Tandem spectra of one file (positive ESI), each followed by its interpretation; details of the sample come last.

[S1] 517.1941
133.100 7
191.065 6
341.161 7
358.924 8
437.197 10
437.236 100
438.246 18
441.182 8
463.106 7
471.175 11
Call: Precursor loses SO3 to 437.236. Fragments with one fitting formula: 133.100 C10H13+. Elutes at 2.4 min.

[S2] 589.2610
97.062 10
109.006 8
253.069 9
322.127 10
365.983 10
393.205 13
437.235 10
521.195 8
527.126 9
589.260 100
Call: Ion formula probably C29H42NaO11+. Elutes at 2.4 min.

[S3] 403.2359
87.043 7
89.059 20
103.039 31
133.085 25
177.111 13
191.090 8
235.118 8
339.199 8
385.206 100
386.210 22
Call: Probably not a sample metabolite as such: magnesium adduct ion, MgC14H36N4O6Na+. Elutes at 2.5 min.

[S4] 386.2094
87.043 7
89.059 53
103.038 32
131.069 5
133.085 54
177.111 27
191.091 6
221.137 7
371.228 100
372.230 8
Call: Probably not a sample metabolite as such: magnesium adduct ion, MgC13H34N2O9+. Elutes at 2.5 min.

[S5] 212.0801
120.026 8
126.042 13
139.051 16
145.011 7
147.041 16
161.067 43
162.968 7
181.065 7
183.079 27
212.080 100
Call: No annotation. Elutes at 2.5 min.

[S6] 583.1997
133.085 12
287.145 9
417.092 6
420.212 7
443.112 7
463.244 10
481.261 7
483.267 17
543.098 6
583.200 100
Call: Unknown. Elutes at 2.5 min.

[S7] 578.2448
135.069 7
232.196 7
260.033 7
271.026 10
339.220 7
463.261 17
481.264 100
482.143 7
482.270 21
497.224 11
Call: Ranked ion formulas (unconfirmed): C30H41KN3O4S+, score 0.56. Top candidate: [M+K]+ of C30H41N3O4S. Assuming C30H41KN3O4S+: fragment formulas: 497.224 C26H38KN2O3S+, 339.220 C20H32KN2+, 271.026 C15H8KN2O+. Elutes at 2.5 min.

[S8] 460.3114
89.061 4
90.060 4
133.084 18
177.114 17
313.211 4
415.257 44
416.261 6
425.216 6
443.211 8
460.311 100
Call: Ion formula probably C20H46NO10+. A better scan would help confirm this. Elutes at 2.6 min.

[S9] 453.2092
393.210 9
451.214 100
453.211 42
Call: The ion is C18H38KO10+. Another ion of the same compound would help confirm this. Some main peaks are unassigned, so the spectrum may be mixed. Elutes at 2.6 min.

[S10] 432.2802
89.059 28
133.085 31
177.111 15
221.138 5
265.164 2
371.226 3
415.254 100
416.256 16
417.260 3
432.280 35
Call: Peaks explained: 415.254 C18H39O10+, 221.138 C10H21O5+, 133.085 C6H13O3+, 89.059 C4H9O2+. [M+NH4]+ of C18H38O10, probably Nonaethylene glycol, OCCOCCOCCOCCOCCOCCOCCOCCOCCO. Elutes at 2.6 min.
Ranked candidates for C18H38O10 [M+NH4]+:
87% Nonaethylene glycol, OCCOCCOCCOCCOCCOCCOCCOCCOCCO
13% something else

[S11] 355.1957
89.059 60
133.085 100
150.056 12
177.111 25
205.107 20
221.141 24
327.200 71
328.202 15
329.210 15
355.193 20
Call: Ion formula probably C15H31O9+. A better scan would help confirm this. Elutes at 2.6 min.

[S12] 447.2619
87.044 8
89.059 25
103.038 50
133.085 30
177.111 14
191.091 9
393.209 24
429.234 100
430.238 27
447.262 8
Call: Fragments with one fitting formula: 103.038 C4H7O3+, 89.059 C4H9O2+, 87.044 C4H7O2+. Elutes at 2.6 min.

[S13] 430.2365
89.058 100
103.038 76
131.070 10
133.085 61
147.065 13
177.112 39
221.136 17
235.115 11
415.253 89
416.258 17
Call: Fragments with one fitting formula: 103.038 C4H7O3+, 89.058 C4H9O2+. Elutes at 2.7 min.

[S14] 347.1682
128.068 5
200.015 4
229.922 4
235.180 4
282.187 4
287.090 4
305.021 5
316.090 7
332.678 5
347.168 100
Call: Ion formula probably C14H28NaO8+. Another ion of the same compound would help confirm this. Elutes at 2.7 min.

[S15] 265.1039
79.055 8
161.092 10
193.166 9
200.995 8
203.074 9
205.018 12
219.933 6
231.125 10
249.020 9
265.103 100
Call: The ion is C12H18NaO5+. Another ion of the same compound would help confirm this. Elutes at 2.7 min.

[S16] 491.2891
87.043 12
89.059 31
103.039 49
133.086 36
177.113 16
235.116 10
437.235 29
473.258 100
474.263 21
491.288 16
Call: Ion formula probably C28H44O5P+. The call may need more than this one scan. Elutes at 2.7 min.

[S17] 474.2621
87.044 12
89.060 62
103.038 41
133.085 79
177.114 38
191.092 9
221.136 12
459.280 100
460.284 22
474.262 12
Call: Fragments with one fitting formula: 103.038 C4H7O3+, 89.060 C4H9O2+, 87.044 C4H7O2+. Elutes at 2.8 min.

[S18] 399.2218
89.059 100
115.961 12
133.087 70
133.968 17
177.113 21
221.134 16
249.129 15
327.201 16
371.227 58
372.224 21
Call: Peaks explained: 371.227 C16H35O9+, 327.201 C14H31O8+, 89.059 C4H9O2+. Ion formula probably C17H35O10+. Elutes at 2.8 min.

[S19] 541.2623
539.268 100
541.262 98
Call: The ion is C22H46KO12+. Another ion of the same compound would help confirm this. Elutes at 2.8 min.

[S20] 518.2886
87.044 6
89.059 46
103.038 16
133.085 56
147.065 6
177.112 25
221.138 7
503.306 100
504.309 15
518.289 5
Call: Fragments with one fitting formula: 103.038 C4H7O3+, 89.059 C4H9O2+, 87.044 C4H7O2+. Elutes at 2.8 min.

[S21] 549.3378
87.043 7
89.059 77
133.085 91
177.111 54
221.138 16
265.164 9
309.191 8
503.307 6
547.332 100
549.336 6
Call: Fragments with one fitting formula: 89.059 C4H9O2+, 87.043 C4H7O2+. Elutes at 2.9 min.

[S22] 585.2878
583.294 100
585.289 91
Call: Ion formula probably C24H50KO13+. A better scan would help confirm this. Elutes at 2.9 min.

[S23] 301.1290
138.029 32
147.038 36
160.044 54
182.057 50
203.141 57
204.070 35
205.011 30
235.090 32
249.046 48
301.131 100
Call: Fragments with one fitting formula: 138.029 C5H4N3O2+. Elutes at 2.9 min.

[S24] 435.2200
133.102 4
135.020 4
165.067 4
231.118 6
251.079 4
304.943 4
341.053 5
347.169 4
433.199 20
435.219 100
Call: Ion formula probably C18H36NaO10+. Another ion of the same compound would help confirm this. Elutes at 2.9 min.

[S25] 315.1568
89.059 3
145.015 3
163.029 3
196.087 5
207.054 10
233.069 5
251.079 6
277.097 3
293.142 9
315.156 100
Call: Ion formula probably C19H23O4+. A better scan would help confirm this. Elutes at 2.9 min.

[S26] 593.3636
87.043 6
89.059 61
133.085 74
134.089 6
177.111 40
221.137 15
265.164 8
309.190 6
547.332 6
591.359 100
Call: Fragments with one fitting formula: 89.059 C4H9O2+, 87.043 C4H7O2+. Elutes at 3.0 min.

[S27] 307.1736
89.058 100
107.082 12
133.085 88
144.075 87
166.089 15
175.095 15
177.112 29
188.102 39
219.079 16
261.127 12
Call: No confident match or formula. Elutes at 3.0 min.

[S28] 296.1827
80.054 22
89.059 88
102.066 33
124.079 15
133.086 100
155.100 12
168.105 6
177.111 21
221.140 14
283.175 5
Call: Fragments with one fitting formula: 89.059 C4H9O2+. Elutes at 3.0 min.

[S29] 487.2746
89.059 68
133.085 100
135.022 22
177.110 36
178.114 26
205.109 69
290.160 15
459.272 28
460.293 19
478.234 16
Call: The ion is C21H43O12+. A better scan would help confirm this. Elutes at 3.0 min.

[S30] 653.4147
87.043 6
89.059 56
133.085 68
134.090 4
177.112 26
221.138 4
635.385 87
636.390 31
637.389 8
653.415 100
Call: Fragments with one fitting formula: 89.059 C4H9O2+, 87.043 C4H7O2+. Elutes at 3.0 min.

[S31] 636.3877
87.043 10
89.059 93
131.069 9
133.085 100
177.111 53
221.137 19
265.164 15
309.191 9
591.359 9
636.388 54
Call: Fragments with one fitting formula: 89.059 C4H9O2+, 87.043 C4H7O2+. Elutes at 3.0 min.

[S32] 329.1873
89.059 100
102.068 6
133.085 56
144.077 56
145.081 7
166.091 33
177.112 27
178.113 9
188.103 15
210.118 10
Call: Ion formula probably C19H25N2O3+. A better scan would help confirm this. Elutes at 3.0 min.

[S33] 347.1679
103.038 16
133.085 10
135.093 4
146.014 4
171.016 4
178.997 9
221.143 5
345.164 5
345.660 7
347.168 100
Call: Ion formula probably C16H27O8+. A better scan would help confirm this. Elutes at 3.1 min.

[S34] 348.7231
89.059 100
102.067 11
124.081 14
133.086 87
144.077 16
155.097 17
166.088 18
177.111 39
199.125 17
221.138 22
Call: Fragments with one fitting formula: 89.059 C4H9O2+. Elutes at 3.1 min.

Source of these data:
Sample origin: Homo sapiens
Instrument: maXis
Study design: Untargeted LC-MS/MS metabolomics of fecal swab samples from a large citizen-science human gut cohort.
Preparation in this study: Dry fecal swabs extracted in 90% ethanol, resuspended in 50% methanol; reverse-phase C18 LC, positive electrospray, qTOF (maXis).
Material: feces
Clinical group: healthy
Extract: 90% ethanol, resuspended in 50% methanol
Data set: AmericanGut3K dataset
Repository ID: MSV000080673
